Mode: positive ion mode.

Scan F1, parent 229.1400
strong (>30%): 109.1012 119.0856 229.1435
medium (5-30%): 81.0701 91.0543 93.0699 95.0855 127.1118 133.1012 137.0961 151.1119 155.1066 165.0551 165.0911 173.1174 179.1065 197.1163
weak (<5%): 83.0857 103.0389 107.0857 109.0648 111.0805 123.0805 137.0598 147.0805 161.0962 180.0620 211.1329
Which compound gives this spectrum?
No confident match or formula. Observed at 398 s.

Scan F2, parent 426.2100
strong (>30%): 116.0529 147.0587 148.0249 296.0914 391.1765 [C21H27O7+ (H2O + NH3 lost)]
medium (5-30%): 86.0966 88.0217 120.0807 243.1380 [C16H19O2+] 259.1115 271.1329 285.1485 [C18H21O3+] 299.1275 [C18H19O4+] 303.1588 [C18H23O4+] 313.1427 [C19H21O4+] 317.1385 [C18H21O5+] 327.1590 [C20H23O4+ (CH9NO4 lost)] 331.1541 [C19H23O5+ (C2H9NO3 lost)] 345.1698 [C20H25O5+ (CH7NO3 lost)] 349.1645 [C19H25O6+ (C2H7NO2 lost)] 359.1494 [C20H23O6+ (CH9NO2 lost)] 363.1825 373.1640 [C21H25O6+ (2 H2O + NH3 lost)] 377.1613 408.1411 409.1463 409.1922 426.2088 [C21H32NO8+ (precursor)]
What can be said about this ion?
Best ion formula, uncertain: C21H32NO8+. This scan alone may not settle the call. Estimated probability 0.74. Observed at 399 s.

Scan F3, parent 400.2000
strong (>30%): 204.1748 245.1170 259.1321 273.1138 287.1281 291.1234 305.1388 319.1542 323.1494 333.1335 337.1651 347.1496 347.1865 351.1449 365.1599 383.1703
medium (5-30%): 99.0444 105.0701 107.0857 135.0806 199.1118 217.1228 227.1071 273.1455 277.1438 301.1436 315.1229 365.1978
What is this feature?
By mass alone: 135.0806 C9H11O+, 107.0857 C8H11+, 105.0701 C8H9+, 99.0444 C5H7O2+. Observed at 400 s.

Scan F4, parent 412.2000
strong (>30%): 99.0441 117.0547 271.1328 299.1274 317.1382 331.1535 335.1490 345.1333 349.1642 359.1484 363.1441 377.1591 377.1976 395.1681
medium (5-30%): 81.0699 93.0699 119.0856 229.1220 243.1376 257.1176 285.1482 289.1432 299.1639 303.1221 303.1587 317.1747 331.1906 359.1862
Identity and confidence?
Reads as metal adduct ion. Estimated probability 0.56. Observed at 400 s.

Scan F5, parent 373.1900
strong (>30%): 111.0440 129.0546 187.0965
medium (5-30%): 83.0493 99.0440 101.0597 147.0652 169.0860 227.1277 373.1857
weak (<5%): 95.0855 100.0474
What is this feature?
Possibly a dimer of the ion at 187.0965. By mass alone: 147.0652 C6H11O4+, 129.0546 C6H9O3+, 111.0440 C6H7O2+, 101.0597 C5H9O2+, 99.0440 C5H7O2+, 83.0493 C5H7O+. Candidate ion formulas, none certain: C16H29N4O4S+ (score 0.28, explains 94%). Observed at 402 s.

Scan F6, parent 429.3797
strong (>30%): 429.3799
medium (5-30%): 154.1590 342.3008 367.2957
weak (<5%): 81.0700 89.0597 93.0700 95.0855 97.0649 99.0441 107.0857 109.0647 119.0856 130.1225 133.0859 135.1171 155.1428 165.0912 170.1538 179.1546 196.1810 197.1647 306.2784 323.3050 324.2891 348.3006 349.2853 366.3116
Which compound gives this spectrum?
By mass alone: 170.1538 C10H20NO+, 155.1428 C10H19O+, 154.1590 C10H20N+, 135.1171 C10H15+, 133.0859 C6H13O3+, 130.1225 C7H16NO+, 119.0856 C9H11+, 109.0647 C7H9O+, 107.0857 C8H11+, 99.0441 C5H7O2+, 97.0649 C6H9O+, 95.0855 C7H11+, 93.0700 C7H9+, 89.0597 C4H9O2+, 81.0700 C6H9+. Observed at 405 s.

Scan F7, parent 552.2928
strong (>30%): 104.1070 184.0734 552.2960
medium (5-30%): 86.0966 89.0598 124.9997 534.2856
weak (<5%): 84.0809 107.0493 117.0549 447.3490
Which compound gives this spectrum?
Candidate ion formulas, none certain: C30H43NNaO7+ (score 0.51, explains 91%). If right, neutral C30H43NO7, [M+Na]+. Under C30H43NNaO7+: fragments: 184.0734 C10H11NNaO+, 117.0549 C5H9O3+, 107.0493 C7H7O+, 104.1070 C5H14NO+, 86.0966 C5H12N+, 84.0809 C5H10N+. Observed at 406 s.

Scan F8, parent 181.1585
strong (>30%): 93.0699 [C7H9+ (C5H12O lost)] 107.0855 [C8H11+ (C4H10O lost)] 121.0647 121.1012 [C9H13+ (C3H8O lost)] 149.0962
medium (5-30%): 79.0544 [C6H7+] 81.0701 [C6H9+] 83.0858 [C6H11+ (C6H10O lost)] 91.0541 [C7H7+ (C5H14O lost)] 95.0490 [C6H7O+ (C6H14 lost)] 95.0854 [C7H11+ (C5H10O lost)] 97.0647 [C6H9O+ (C6H12 lost)] 105.0699 107.0489 111.0805 [C7H11O+ (C5H10 lost)] 121.0285 123.0805 [C8H11O+ (C4H10 lost)] 125.0598 125.0965 [C8H13O+ (C4H8 lost)] 135.0804 135.1167 [C10H15+ (C2H6O lost)] 139.0755 149.0601 153.0909 163.0752 163.1121 163.1482 [C12H19+ (H2O lost)] 181.1559
Best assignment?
Ion formula C12H21O+; adduct and structure open. Estimated probability 1.00. Observed at 406 s.

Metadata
Source given for the study: environmental samples
Acquired on: Q Exactive
Setting: coral reef, Moorea
Material: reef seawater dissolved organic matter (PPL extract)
Extract: solid-phase extraction (PPL)
Title: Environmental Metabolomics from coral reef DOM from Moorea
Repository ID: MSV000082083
